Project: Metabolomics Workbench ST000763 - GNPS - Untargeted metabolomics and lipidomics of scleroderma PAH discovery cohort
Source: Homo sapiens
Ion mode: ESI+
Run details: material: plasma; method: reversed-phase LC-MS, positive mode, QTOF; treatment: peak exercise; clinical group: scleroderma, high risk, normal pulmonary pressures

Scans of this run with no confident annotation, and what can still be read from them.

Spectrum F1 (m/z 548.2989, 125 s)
[531.273,100] [C33H39O6+]  [119.086,64] [C9H11+]
[548.299,30] [precursor]  [263.128,30] [C15H19O4+]
[397.202,29] [C24H29O5+]  [133.065,21] [C9H9O+]
[411.181,18] [C24H27O6+]  [307.118,11] [C16H19O6+]
[235.148,6] [C18H19+]  [243.102,4] [C15H15O3+]
[135.081,3]
Result: C33H42NO6+; most likely C33H38O6 as [M+NH4]+. No structure assigned.

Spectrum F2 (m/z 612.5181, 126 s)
[577.482,100] [C36H65O5+]  [595.492,57] [C36H67O6+]
[559.469,41]  [435.345,13]
[612.516,10] [precursor]  [391.353,9]
[279.230,8]  [375.363,6] [C26H47O+]
[421.368,6] [C27H49O3+]  [541.457,5]
[511.191,5]  [263.241,5]
[297.244,4]  [139.114,3]
Result: Ion formula probably C36H70NO6+. This ion alone may not settle the call.

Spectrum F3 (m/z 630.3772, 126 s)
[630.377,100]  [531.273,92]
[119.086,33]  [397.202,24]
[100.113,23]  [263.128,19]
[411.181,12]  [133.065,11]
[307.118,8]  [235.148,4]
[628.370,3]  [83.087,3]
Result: Ranked ion formulas (unconfirmed): C39H52NO6+ (score 0.34, explains 92%); C32H57NO9P+ (score 0.13, explains 92%). Fragments with one fitting formula: 119.086 C9H11+, 100.113 C6H14N+.

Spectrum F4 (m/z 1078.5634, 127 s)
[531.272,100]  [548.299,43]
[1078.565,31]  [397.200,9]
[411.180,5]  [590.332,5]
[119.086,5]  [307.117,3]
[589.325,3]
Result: Ion formula probably C66H80NO12+. This ion alone may not settle the call. Some main peaks are unassigned, so the spectrum may be mixed.

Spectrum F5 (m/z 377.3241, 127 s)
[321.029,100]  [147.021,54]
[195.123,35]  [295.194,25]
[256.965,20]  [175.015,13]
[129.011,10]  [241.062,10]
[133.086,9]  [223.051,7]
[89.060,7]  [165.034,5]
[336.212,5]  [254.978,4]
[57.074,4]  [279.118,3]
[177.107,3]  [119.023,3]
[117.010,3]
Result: Ion formula probably C21H45O5+.

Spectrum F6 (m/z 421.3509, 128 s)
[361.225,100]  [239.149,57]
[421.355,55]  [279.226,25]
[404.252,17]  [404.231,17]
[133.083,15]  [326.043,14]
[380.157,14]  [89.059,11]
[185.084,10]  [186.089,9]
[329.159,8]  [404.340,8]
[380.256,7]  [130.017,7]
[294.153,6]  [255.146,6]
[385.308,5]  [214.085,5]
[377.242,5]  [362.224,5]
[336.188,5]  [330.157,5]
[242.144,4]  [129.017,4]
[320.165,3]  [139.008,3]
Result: Ion formula probably C23H49O6+. A better scan would help confirm this.

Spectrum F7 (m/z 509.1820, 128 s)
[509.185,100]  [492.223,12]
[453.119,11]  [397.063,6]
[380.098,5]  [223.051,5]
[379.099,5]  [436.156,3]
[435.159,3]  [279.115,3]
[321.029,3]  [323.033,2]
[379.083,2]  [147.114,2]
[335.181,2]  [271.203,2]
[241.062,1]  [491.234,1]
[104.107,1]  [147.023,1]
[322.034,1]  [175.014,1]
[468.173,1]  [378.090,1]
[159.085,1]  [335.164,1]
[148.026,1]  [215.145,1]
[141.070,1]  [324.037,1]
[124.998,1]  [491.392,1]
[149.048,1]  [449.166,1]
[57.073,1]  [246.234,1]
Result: Fragments with one fitting formula: 141.070 C11H9+, 104.107 C5H14NO+.

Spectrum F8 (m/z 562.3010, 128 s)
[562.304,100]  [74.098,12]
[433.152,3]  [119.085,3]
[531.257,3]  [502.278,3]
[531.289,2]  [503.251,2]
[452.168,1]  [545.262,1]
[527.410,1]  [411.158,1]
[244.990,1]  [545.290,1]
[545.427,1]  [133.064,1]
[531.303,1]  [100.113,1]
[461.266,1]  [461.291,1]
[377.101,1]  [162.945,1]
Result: Fragments with one fitting formula: 119.085 C9H11+, 100.113 C6H14N+.
